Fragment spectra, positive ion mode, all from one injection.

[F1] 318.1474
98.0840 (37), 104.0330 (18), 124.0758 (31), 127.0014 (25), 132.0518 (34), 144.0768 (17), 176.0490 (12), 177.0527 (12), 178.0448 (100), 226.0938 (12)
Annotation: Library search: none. No formula scored well. By mass alone: 144.0768 C5H10N3O2+, 124.0758 C7H10NO+. tR 0.7 min.

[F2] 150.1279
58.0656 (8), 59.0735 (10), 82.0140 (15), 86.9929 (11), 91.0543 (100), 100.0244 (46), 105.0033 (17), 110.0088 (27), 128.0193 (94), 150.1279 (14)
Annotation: Ion formula C10H16N+; adduct and structure open. Some main peaks are unassigned, so the spectrum may be mixed. tR 1.3 min.

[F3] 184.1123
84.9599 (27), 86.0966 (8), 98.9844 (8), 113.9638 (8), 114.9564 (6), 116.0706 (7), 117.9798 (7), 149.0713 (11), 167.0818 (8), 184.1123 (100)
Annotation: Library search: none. No formula scored well. tR 2.5 min.

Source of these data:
Species: Homo sapiens
Instrument: Q Exactive
Material: human milk
